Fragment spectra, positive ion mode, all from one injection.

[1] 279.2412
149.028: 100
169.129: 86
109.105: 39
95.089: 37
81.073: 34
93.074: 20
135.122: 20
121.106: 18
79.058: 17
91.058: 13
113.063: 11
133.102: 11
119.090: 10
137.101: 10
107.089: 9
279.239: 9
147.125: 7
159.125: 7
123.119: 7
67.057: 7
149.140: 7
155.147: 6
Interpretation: Low-mass fragments fit 149.140 C5H17N4O+, 147.125 C5H15N4O+. No formula scored well. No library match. Retention time: 421 s.

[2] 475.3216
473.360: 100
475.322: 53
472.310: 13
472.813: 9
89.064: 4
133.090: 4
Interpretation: Tentative composition C27H43N2O5+. The call may need more than this one scan. Some main peaks are unassigned, so the spectrum may be mixed. Retention time: 430 s.

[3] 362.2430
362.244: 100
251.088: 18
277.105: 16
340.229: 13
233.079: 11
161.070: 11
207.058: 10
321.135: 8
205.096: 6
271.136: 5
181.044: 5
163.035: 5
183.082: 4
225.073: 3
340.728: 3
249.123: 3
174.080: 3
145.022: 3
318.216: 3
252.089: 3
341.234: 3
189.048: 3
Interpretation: Probably not a sample metabolite as such: calcium adduct ion, CaC17H39N2OCl+. Retention time: 444 s.

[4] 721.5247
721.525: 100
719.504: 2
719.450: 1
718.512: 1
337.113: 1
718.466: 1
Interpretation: Tentative composition C40H74NaO9+. This ion alone may not settle the call. Retention time: 467 s.

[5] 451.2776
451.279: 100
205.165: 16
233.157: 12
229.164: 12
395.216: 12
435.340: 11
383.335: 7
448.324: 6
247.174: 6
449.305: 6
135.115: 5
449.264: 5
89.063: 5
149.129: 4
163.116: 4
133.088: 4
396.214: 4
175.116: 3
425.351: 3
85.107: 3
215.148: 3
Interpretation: Tentative composition C27H40NaO4+. This ion alone may not settle the call. Retention time: 470 s.

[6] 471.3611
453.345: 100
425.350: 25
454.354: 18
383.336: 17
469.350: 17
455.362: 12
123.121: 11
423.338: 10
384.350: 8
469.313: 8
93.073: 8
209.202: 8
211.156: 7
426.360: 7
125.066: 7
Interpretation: Tentative composition C29H47N2O3+. This scan alone may not settle the call. Retention time: 472 s.
Peaks: 209.202 = C13H25N2+; 423.338 = C28H43N2O+; 425.350 = C28H45N2O+; 453.345 = C29H45N2O2+

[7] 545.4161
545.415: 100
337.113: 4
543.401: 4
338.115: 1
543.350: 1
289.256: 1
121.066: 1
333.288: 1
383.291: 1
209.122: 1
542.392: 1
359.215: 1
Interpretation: Tentative composition C32H58NaO5+. This ion alone may not settle the call. Retention time: 480 s.

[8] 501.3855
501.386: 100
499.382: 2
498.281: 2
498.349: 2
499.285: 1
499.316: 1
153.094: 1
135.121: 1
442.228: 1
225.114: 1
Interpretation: Tentative composition C32H51O4+. What was isolated is the M+2 isotope of that ion. Retention time: 489 s.

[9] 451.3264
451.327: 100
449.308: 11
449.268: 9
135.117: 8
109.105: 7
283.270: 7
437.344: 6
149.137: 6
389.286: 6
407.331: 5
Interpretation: Tentative composition C30H43O3+. This scan alone may not settle the call. Retention time: 503 s.

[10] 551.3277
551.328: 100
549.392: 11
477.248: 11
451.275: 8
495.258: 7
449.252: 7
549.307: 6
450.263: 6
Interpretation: Likely formula C33H43FN2O4 ([M+H]+, ion C33H44FN2O4+). This scan alone may not settle the call. Retention time: 506 s.
Chance of each structure for C33H43FN2O4 [M+H]+: Cc1nc2c(cc(C3CCC(C)(C)CC3)n2C)c(-c2cc(F)c3c(c2C)CCCO3)c1C(OC(C)(C)C)C(=O)O, p=0.27; none of these, p=0.73
Peaks: 449.252 = C29H34FO3+; 477.248 = C30H34FO4+; 551.328 = precursor

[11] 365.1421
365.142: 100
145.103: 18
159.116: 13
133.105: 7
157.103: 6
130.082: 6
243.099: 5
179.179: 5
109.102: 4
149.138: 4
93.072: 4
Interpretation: Low-mass fragments fit 109.102 C8H13+, 93.072 C7H9+. Ranked ion formulas (unconfirmed): C19H25O5S+, score 0.32. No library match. Retention time: 524 s.

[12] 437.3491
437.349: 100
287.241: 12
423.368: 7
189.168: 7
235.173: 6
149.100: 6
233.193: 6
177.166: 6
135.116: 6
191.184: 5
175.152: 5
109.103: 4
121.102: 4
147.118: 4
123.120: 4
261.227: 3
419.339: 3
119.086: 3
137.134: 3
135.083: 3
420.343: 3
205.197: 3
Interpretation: Precursor loses H2O to 419.339. Low-mass fragments fit 137.134 C10H17+, 121.102 C9H13+, 109.103 C8H13+. No formula scored well. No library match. Retention time: 534 s.

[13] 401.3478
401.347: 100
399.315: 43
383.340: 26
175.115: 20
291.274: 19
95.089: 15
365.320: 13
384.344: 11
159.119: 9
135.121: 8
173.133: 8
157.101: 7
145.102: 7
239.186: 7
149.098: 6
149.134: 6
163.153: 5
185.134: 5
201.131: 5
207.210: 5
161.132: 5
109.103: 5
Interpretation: Precursor loses H2O to 383.340. Low-mass fragments fit 149.134 C11H17+, 109.103 C8H13+. No formula scored well. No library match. Retention time: 534 s.

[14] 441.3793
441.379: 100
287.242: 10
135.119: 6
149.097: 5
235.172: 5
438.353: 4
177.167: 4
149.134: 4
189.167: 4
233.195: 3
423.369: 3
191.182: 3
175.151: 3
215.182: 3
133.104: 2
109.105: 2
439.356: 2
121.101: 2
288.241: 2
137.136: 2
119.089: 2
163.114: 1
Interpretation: Precursor loses H2O to 423.369. Low-mass fragments fit 149.134 C11H17+. No formula scored well. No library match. Retention time: 535 s.

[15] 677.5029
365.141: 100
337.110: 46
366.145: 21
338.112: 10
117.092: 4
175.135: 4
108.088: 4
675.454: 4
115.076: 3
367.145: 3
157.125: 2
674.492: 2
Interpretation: Tentative composition C37H70N2NaO7+. This scan alone may not settle the call. Retention time: 541 s.

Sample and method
Sample origin: Homo sapiens
MS platform: maXis
Preparation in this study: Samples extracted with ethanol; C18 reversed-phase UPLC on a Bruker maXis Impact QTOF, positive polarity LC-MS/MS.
Clinical group: healthy late preterm infant
Material: skin swab
Method: C18 RP-UPLC maXis Impact positive mode
Tags: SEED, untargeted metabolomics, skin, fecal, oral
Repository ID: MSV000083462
